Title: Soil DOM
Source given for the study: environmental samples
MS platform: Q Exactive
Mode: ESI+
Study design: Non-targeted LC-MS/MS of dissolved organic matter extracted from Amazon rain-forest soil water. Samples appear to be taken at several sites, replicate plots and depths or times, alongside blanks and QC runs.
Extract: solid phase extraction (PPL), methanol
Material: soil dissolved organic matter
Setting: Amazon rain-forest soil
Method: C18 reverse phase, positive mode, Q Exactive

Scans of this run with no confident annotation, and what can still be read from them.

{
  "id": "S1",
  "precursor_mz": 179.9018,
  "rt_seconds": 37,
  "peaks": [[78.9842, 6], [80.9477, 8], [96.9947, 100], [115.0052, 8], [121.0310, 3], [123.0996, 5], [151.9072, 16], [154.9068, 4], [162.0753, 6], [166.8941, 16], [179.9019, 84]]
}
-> Reads as inorganic or metal-containing ion. This scan alone may not settle the call.

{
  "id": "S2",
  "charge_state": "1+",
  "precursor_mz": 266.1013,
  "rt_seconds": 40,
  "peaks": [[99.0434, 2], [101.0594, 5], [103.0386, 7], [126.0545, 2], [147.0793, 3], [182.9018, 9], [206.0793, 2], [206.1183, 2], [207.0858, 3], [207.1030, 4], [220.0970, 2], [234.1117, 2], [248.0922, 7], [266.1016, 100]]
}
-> Best ion formula, uncertain: C13H16NO5+. This ion alone may not settle the call.

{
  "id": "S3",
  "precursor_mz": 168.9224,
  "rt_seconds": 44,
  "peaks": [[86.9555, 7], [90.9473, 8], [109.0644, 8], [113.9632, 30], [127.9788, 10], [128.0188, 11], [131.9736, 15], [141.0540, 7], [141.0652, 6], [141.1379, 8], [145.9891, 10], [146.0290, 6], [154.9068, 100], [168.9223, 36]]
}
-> No confident formula. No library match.

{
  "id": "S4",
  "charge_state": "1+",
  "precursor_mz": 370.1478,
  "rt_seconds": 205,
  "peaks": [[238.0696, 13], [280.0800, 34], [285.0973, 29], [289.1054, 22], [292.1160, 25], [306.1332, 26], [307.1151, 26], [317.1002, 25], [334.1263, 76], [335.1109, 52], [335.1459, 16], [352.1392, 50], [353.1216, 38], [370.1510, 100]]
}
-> Neutral losses: NH3 to 353.1216, H2O + NH3 to 335.1109, 2 H2O to 334.1263, CH2O2 + H2O to 306.1332. No confident formula. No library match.

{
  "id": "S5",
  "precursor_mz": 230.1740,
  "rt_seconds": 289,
  "peaks": [[112.1116, 28, "C7H14N+"], [130.1221, 32, "C7H16NO+ (piece *N1CCCCC1CCO)"], [174.1117, 100, "C8H16NO3+ (piece *OC(=O)N1CCCCC1CCO)"], [199.1343, 3], [200.1059, 4], [230.1744, 36, "precursor"]]
}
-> Likely Icaridin, CCC(C)OC(=O)N1CCCCC1CCO (C12H23NO3, [M+H]+). Likely class: Piperidines.
Chance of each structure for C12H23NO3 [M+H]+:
  Icaridin, CCC(C)OC(=O)N1CCCCC1CCO, p=0.81
  something else, p=0.19

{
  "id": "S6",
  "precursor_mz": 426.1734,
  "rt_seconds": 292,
  "peaks": [[285.1095, 22], [313.1059, 39, "C18H17O5+"], [317.1371, 23, "C18H21O5+"], [327.1567, 26], [331.1150, 26], [345.1319, 49, "C19H21O6+ (CH7NO3 lost)"], [359.1107, 22, "C19H19O7+ (CH9NO2 lost)"], [363.1425, 36, "C19H23O7+ (CH5NO2 lost)"], [373.1260, 31, "C20H21O7+ (2 H2O + NH3 lost)"], [373.1639, 28], [377.1223, 24, "C19H21O8+ (CH7NO lost)"], [391.1362, 100, "C20H23O8+ (H2O + NH3 lost)"], [391.1762, 22], [409.1451, 52]]
}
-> Best ion formula, uncertain: C20H28NO9+. This ion alone may not settle the call.

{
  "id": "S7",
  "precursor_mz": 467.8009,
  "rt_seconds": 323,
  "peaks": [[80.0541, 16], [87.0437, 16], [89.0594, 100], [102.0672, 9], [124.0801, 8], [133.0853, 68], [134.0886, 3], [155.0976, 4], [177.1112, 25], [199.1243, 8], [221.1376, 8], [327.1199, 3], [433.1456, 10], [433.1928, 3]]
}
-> By mass alone: 133.0853 C6H13O3+, 89.0594 C4H9O2+, 87.0437 C4H7O2+. Commonly read as 133.0853 (polyethylene glycol unit), 89.0594 (polyethylene glycol unit), though other structures fit. No confident formula. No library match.

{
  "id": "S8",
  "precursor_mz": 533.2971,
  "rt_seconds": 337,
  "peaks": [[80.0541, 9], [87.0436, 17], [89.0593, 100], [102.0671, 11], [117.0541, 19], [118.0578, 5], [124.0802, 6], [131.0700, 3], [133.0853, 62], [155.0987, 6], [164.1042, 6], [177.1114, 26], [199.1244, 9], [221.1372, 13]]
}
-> Best ion formula, uncertain: C22H46NO13+. The selected precursor is its M+1 isotope peak.

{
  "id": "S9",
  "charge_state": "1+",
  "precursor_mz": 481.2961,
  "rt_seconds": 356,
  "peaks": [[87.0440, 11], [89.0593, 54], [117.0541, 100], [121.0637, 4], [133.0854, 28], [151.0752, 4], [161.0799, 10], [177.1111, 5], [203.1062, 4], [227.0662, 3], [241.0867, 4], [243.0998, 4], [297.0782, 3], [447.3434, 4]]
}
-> By mass alone: 161.0799 C7H13O4+, 133.0854 C6H13O3+, 117.0541 C5H9O3+, 89.0593 C4H9O2+, 87.0440 C4H7O2+. Commonly read as 133.0854 (polyethylene glycol unit), 89.0593 (polyethylene glycol unit), though other structures fit. No confident formula. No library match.

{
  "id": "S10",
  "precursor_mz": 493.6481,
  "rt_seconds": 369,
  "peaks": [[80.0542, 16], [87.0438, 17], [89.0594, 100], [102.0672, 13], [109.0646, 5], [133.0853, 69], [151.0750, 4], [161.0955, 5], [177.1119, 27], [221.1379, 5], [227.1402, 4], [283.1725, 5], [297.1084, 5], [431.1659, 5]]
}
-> By mass alone: 133.0853 C6H13O3+, 89.0594 C4H9O2+, 87.0438 C4H7O2+. Commonly read as 133.0853 (polyethylene glycol unit), 89.0594 (polyethylene glycol unit), though other structures fit. No confident formula. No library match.

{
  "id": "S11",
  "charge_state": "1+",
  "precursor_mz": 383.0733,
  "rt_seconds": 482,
  "peaks": [[91.0538, 9, "C7H7+"], [107.0852, 1], [108.0803, 4, "C7H10N+"], [143.1173, 19], [248.0931, 9, "C16H12N2O+•"], [250.1890, 1], [273.1026, 1], [276.1690, 8], [289.1320, 9, "C19H17N2O+ (CH3Br lost)"], [303.1475, 41, "C20H19N2O+ (HBr lost)"], [304.1559, 5, "C20H20N2O+•"], [365.1364, 1], [383.0738, 100, "precursor"]]
}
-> Likely formula C20H19BrN2O ([M+H]+, ion C20H20BrN2O+).
Chance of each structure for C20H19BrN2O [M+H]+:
  CCCCn1cc(Br)c2c3c(-c4ccc(C)cc4)onc3ccc21, p=0.46
  6-bromo-4-phenyl-3-piperidin-1-yl-6H-quinolin-2-one, O=C1N=C2C=CC(Br)C=C2C(c2ccccc2)=C1N1CCCCC1, p=0.05
  C=Nc1c(OC)ccc2c1C(C)(C)c1[nH]c3cc(Br)ccc3c1C2, p=0.04
  something else, p=0.45

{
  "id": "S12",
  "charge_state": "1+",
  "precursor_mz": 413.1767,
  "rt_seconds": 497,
  "peaks": [[97.9431, 2], [97.9497, 2], [127.1110, 2, "C8H15O+"], [141.0761, 2], [179.0303, 21, "C7H8NaO4+"], [237.1085, 20, "C11H18NaO4+"], [253.1030, 21, "C11H18NaO5+"], [303.8998, 2], [323.1821, 10, "C16H28NaO5+ (C2H2O4 lost)"], [349.2027, 2], [367.1719, 2, "C17H28NaO7+ (CH2O2 lost)"], [413.1772, 100, "precursor"]]
}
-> Best ion formula, uncertain: C18H30NaO9+.

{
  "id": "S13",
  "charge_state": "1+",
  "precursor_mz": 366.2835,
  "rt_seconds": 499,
  "peaks": [[81.0697, 9, "C6H9+"], [97.0643, 10, "C6H9O+"], [99.0800, 38, "C6H11O+"], [101.0959, 8, "C6H13O+"], [115.0749, 26, "C6H11O2+"], [117.0542, 27, "C5H9O3+"], [157.1219, 100, "C9H17O2+"], [174.1267, 9, "C12H16N+"], [175.1305, 22], [179.0904, 16, "C7H15O5+"], [289.1406, 8], [299.1214, 15], [343.1111, 46], [349.2569, 25, "C18H37O6+ (NH3 lost)"]]
}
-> Likely formula C18H36O6 ([M+NH4]+, ion C18H40NO6+). This scan alone may not settle the call.
Chance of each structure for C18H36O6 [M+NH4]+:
  C=CCOCC(C)OCC(C)OCC(C)OCC(C)OCC(C)O, p=0.16
  CC1COC(C)COC(C)COC(C)COC(C)COC(C)CO1, p=0.10
  1,5,9,13,17,21-hexaoxacyclotetracosane, C1COCCCOCCCOCCCOCCCOCCCOC1, p=0.07
  C=CCOC(C)COC(C)COC(C)COC(C)COC(C)CO, p=0.04
  something else, p=0.63

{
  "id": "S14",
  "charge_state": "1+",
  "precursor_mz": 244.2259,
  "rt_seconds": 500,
  "peaks": [[81.0695, 36, "C6H9+"], [83.0851, 40, "C6H11+"], [95.0853, 43, "C7H11+"], [107.0851, 27, "C8H11+"], [109.1008, 35, "C8H13+"], [121.1005, 55, "C9H13+"], [125.0953, 37, "C8H13O+"], [135.1162, 64], [153.0904, 100], [191.1785, 85, "C14H23+ (2 H2O + NH3 lost)"], [209.1887, 52, "C14H25O+ (H2O + NH3 lost)"], [226.2153, 37, "C14H28NO+ (H2O lost)"], [227.1270, 69], [244.2267, 27, "precursor"]]
}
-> Composition C14H30NO2+; not identified further.

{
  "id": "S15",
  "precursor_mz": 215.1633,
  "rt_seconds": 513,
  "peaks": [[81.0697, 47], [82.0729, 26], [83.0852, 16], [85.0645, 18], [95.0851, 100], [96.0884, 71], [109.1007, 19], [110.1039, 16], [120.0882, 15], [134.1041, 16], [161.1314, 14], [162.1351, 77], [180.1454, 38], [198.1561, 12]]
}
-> Likely formula C12H22O3 ([M+H]+, ion C12H23O3+). Much of the strong signal is not assigned to this ion.

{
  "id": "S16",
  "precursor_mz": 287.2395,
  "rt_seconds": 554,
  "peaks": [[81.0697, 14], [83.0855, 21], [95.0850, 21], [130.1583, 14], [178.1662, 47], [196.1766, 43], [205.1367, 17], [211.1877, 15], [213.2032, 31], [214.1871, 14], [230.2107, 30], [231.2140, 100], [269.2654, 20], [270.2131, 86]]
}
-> Best ion formula, uncertain: C16H32NO3+. The selected precursor is its M+1 isotope peak.

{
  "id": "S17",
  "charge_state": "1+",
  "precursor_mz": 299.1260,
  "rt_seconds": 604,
  "peaks": [[81.0697, 31, "C6H9+"], [91.9129, 12], [93.0693, 12, "C7H9+"], [95.0849, 41, "C7H11+"], [105.0330, 24, "C7H5O+"], [107.0853, 23, "C8H11+"], [109.1006, 30, "C8H13+"], [121.1004, 11, "C9H13+"], [133.0642, 10, "C9H9O+"], [189.1628, 12], [239.1998, 67], [243.0639, 31, "C14H11O4+ (C4H8 lost)"], [267.1938, 100], [299.1252, 12, "precursor"]]
}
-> Composition C18H19O4+; not identified further. This scan alone may not settle the call.

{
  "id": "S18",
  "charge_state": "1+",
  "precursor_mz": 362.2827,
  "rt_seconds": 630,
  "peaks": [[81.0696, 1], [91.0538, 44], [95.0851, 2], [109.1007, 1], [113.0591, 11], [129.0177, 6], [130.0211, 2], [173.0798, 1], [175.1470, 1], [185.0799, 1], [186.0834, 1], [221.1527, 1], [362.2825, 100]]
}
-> Formula candidates: C26H36N+ (50% of fragment height). If C26H36N+: main product ions: 95.0851 C7H11+, 91.0538 C7H7+. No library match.

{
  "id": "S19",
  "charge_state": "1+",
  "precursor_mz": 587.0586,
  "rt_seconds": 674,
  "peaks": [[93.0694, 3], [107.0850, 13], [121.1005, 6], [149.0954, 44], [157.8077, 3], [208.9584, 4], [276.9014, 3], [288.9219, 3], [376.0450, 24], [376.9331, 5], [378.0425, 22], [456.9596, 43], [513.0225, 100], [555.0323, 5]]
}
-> By mass alone: 149.0954 C10H13O+, 121.1005 C9H13+, 107.0850 C8H11+. No confident formula. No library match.

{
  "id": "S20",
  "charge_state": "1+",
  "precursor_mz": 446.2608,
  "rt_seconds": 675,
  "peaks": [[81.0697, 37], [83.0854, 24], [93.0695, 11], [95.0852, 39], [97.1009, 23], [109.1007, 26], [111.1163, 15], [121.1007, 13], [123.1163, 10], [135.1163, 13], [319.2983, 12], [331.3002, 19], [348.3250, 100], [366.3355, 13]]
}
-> By mass alone: 135.1163 C10H15+, 123.1163 C9H15+, 121.1007 C9H13+, 111.1163 C8H15+, 109.1007 C8H13+, 97.1009 C7H13+, 95.0852 C7H11+, 93.0695 C7H9+, 83.0854 C6H11+, 81.0697 C6H9+. No confident formula. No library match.

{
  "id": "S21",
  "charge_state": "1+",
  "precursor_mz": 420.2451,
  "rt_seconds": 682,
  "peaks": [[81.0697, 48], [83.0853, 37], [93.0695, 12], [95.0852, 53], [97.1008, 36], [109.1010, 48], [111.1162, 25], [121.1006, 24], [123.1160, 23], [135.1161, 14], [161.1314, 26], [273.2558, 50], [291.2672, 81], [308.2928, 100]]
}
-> By mass alone: 161.1314 C12H17+, 135.1161 C10H15+, 123.1160 C9H15+, 121.1006 C9H13+, 111.1162 C8H15+, 109.1010 C8H13+, 97.1008 C7H13+, 95.0852 C7H11+, 93.0695 C7H9+, 83.0853 C6H11+, 81.0697 C6H9+. No confident formula. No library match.

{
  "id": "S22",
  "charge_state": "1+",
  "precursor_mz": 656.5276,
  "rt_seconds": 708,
  "peaks": [[83.0851, 4], [85.1008, 13, "C6H13+"], [87.0435, 4], [89.0594, 100], [97.1005, 7, "C7H13+"], [117.0906, 5, "C6H13O2+"], [133.0853, 67], [177.1116, 14], [179.2194, 4], [290.0517, 4], [336.6525, 4], [342.7883, 4], [542.0920, 4], [572.3828, 4]]
}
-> [M+NH4]+ of C34H70O10; a weak lead is CCCCCCCCCCCCCCCCOCCOCCOCCOCCOCCOCCOCCOCCOCCO or something close to it.
Chance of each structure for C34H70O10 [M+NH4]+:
  CCCCCCCCCCCCCCCCOCCOCCOCCOCCOCCOCCOCCOCCOCCO, p=0.65
  something else, p=0.35

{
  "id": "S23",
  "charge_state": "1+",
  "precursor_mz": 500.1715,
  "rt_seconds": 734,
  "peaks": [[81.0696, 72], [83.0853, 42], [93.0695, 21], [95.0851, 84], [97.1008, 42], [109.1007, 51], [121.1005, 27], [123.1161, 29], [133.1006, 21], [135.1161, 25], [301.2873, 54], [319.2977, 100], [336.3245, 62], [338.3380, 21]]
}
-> By mass alone: 135.1161 C10H15+, 133.1006 C10H13+, 123.1161 C9H15+, 121.1005 C9H13+, 109.1007 C8H13+, 97.1008 C7H13+, 95.0851 C7H11+, 93.0695 C7H9+, 83.0853 C6H11+, 81.0696 C6H9+. No confident formula. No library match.
